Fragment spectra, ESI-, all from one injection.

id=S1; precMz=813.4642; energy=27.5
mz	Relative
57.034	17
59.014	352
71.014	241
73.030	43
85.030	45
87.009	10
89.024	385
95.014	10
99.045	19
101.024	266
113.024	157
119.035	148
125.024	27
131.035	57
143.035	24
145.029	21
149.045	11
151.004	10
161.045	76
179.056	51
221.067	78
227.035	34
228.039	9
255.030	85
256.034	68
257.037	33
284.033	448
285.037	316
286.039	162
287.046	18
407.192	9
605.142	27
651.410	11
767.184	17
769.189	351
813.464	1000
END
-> Ion formula probably C42H69O15-.
Peak assignments: 813.464 C42H69O15- (precursor) | 284.033 C15H8O6-• | 227.035 C13H7O4- | 221.067 C8H13O7- | 179.056 C6H11O6- | 161.045 C6H9O5- | 145.029 C9H5O2- | 143.035 C6H7O4- | 131.035 C5H7O4- | 125.024 C6H5O3- | 119.035 C4H7O4- | 113.024 C5H5O3- | 101.024 C4H5O3- | 99.045 C5H7O2- | 89.024 C3H5O3- | 85.030 C4H5O2- | 73.030 C3H5O2- | 71.014 C3H3O2- | 59.014 C2H3O2-

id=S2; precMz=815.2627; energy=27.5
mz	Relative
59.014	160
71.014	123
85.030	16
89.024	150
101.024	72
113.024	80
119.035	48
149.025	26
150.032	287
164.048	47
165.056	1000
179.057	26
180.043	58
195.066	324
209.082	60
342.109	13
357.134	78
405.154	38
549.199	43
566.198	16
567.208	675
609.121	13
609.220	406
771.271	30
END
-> Ion formula probably C36H47O21-.
Peak assignments: 609.220 C29H37O14- | 567.208 C27H35O13- | 549.199 C27H33O12- | 357.134 C20H21O6- | 209.082 C11H13O4- | 195.066 C10H11O4- | 165.056 C9H9O3- | 150.032 C8H6O3-• | 119.035 C4H7O4- | 113.024 C5H5O3- | 101.024 C4H5O3- | 89.024 C3H5O3- | 71.014 C3H3O2- | 59.014 C2H3O2-

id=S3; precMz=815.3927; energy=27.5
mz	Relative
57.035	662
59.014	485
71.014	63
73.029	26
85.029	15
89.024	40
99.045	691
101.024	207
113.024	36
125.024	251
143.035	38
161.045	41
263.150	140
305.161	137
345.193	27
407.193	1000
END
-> Possibly a dimer of the ion at 407.193. Fragments with one fitting formula: 125.024 C6H5O3-, 101.024 C4H5O3-, 99.045 C5H7O2-, 71.014 C3H3O2-, 59.014 C2H3O2-, 57.035 C3H5O-.

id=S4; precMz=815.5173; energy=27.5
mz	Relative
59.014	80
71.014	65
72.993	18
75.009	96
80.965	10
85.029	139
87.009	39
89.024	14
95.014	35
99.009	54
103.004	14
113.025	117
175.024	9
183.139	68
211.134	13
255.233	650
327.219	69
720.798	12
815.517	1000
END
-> Fragments with one fitting formula: 113.025 C5H5O3-, 99.009 C4H3O3-, 95.014 C5H3O2-, 87.009 C3H3O3-, 85.029 C4H5O2-, 75.009 C2H3O3-, 71.014 C3H3O2-, 59.014 C2H3O2-. Possible markers: 113.025 (hexuronic acid or hexose fragment).

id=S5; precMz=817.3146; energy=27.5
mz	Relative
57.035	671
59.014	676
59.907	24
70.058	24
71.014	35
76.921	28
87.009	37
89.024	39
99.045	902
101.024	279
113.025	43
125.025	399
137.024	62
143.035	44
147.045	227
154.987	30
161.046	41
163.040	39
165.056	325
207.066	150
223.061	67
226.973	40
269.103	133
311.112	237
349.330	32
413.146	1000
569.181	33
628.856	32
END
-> Ion formula probably C37H53O20-.
Peak assignments: 413.146 C19H25O10- | 269.103 C13H17O6- | 223.061 C11H11O5- | 207.066 C11H11O4- | 165.056 C9H9O3- | 161.046 C6H9O5- | 147.045 C9H7O2- | 143.035 C6H7O4- | 137.024 C7H5O3- | 125.025 C6H5O3- | 113.025 C5H5O3- | 101.024 C4H5O3- | 99.045 C5H7O2- | 59.014 C2H3O2- | 57.035 C3H5O-

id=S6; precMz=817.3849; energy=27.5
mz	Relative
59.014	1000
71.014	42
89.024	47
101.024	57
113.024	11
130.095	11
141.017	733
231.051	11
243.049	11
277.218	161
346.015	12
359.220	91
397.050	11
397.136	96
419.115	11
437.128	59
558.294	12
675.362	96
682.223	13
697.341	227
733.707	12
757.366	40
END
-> Fragments with one fitting formula: 101.024 C4H5O3-, 59.014 C2H3O2-.

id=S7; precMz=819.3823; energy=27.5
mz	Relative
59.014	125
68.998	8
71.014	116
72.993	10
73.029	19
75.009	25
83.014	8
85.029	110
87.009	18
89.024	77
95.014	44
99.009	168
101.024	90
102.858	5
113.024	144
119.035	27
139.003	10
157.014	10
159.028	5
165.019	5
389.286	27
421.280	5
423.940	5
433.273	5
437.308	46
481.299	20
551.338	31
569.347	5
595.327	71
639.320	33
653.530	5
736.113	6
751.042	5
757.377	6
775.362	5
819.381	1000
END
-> Ion formula probably C42H59O16-.
Peak assignments: 819.381 C42H59O16- (precursor) | 639.320 C36H47O10- | 595.327 C35H47O8- | 551.338 C34H47O6- | 437.308 C29H41O3- | 389.286 C28H37O- | 157.014 C6H5O5- | 119.035 C4H7O4- | 113.024 C5H5O3- | 101.024 C4H5O3- | 99.009 C4H3O3- | 95.014 C5H3O2- | 89.024 C3H5O3- | 87.009 C3H3O3- | 85.029 C4H5O2- | 83.014 C4H3O2- | 75.009 C2H3O3- | 73.029 C3H5O2- | 72.993 C2HO3- | 71.014 C3H3O2- | 68.998 C3HO2- | 59.014 C2H3O2-

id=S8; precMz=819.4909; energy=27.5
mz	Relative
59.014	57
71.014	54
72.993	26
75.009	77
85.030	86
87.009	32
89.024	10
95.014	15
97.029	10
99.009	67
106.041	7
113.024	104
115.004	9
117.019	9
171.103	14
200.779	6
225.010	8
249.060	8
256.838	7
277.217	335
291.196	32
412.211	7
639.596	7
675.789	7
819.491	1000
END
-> Fragments with one fitting formula: 113.024 C5H5O3-, 99.009 C4H3O3-, 87.009 C3H3O3-, 85.030 C4H5O2-, 75.009 C2H3O3-, 72.993 C2HO3-, 71.014 C3H3O2-, 59.014 C2H3O2-. Possible markers: 113.024 (hexuronic acid or hexose fragment).

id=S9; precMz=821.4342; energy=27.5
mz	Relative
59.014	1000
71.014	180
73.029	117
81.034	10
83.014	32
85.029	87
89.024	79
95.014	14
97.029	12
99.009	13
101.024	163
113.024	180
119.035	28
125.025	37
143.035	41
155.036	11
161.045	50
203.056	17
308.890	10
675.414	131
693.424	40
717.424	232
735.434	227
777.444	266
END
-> Ion formula probably C43H65O15-.
Peak assignments: 777.444 C42H65O13- loss of CO2 | 735.434 C40H63O12- loss of C3H2O3 | 717.424 C40H61O11- | 693.424 C38H61O11- | 675.414 C38H59O10- | 161.045 C6H9O5- | 143.035 C6H7O4- | 113.024 C5H5O3- | 101.024 C4H5O3- | 89.024 C3H5O3- | 85.029 C4H5O2- | 73.029 C3H5O2- | 71.014 C3H3O2- | 59.014 C2H3O2-

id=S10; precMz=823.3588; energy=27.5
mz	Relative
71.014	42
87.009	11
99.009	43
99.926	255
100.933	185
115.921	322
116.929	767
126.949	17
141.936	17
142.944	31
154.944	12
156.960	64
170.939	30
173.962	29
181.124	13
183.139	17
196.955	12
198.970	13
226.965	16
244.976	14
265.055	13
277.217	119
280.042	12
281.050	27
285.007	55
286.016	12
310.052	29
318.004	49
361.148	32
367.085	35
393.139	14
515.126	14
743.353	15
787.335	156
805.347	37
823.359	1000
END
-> Fragments with one fitting formula: 99.009 C4H3O3-, 71.014 C3H3O2-.

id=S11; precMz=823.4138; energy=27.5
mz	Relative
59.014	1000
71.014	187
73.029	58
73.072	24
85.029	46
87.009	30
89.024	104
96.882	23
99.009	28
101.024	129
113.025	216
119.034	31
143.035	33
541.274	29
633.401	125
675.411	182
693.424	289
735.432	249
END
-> Fragments with one fitting formula: 113.025 C5H5O3-, 101.024 C4H5O3-, 89.024 C3H5O3-, 73.029 C3H5O2-, 71.014 C3H3O2-, 59.014 C2H3O2-. Possible markers: 113.025 (hexuronic acid or hexose fragment).

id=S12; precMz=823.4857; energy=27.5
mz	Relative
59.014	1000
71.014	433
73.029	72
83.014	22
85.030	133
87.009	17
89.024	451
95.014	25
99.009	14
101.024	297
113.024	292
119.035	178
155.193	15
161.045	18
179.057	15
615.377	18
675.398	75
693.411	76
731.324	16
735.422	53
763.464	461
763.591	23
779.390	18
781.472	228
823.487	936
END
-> Ion formula probably C44H71O14-.
Peak assignments: 823.487 C44H71O14- (precursor) | 763.464 C42H67O12- loss of C2H4O2 | 675.398 C34H59O13- | 119.035 C4H7O4- | 113.024 C5H5O3- | 101.024 C4H5O3- | 89.024 C3H5O3- | 85.030 C4H5O2- | 73.029 C3H5O2- | 71.014 C3H3O2- | 59.014 C2H3O2-

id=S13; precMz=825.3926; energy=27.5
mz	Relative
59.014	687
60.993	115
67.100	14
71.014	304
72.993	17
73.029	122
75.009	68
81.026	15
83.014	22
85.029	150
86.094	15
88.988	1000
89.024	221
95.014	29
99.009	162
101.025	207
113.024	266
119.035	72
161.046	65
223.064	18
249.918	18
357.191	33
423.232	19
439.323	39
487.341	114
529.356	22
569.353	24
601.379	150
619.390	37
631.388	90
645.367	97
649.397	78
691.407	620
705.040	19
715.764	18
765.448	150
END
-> Ion formula probably C41H61O17-.
Peak assignments: 691.407 C38H59O11- | 649.397 C36H57O10- | 645.367 C36H53O10- | 631.388 C36H55O9- | 161.046 C6H9O5- | 119.035 C4H7O4- | 113.024 C5H5O3- | 101.025 C4H5O3- | 99.009 C4H3O3- | 89.024 C3H5O3- | 88.988 C2HO4- | 85.029 C4H5O2- | 75.009 C2H3O3- | 73.029 C3H5O2- | 71.014 C3H3O2- | 60.993 CHO3- | 59.014 C2H3O2-

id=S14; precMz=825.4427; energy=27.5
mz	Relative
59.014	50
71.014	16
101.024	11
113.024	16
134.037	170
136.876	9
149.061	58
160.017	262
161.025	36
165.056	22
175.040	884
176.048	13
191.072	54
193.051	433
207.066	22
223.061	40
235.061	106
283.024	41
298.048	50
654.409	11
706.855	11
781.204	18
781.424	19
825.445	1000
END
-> Likely formula C46H66O13 ([M-H]-, ion C46H65O13-).
Peak assignments: 825.445 C46H65O13- (precursor) | 235.061 C12H11O5- | 223.061 C11H11O5- | 193.051 C10H9O4- | 191.072 C11H11O3- | 175.040 C10H7O3- | 161.025 C9H5O3- | 149.061 C9H9O2- | 134.037 C8H6O2-• | 59.014 C2H3O2-

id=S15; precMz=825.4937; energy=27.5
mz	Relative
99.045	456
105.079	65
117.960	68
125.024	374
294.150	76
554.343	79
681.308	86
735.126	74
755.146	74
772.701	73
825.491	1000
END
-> Fragments with one fitting formula: 125.024 C6H5O3-, 99.045 C5H7O2-.

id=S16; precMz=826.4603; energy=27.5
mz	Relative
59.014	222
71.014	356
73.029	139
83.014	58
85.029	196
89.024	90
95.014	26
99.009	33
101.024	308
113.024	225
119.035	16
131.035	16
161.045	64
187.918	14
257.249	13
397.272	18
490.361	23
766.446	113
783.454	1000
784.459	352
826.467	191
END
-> Ion formula probably C42H68NO15-.
Peak assignments: 826.467 C42H68NO15- (precursor) | 783.454 C41H67O14- loss of HNCO | 161.045 C6H9O5- | 113.024 C5H5O3- | 101.024 C4H5O3- | 89.024 C3H5O3- | 85.029 C4H5O2- | 83.014 C4H3O2- | 73.029 C3H5O2- | 71.014 C3H3O2- | 59.014 C2H3O2-

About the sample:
Species named by the depositors: Astragalus membranaceus
Instrument: Q Exactive
Study: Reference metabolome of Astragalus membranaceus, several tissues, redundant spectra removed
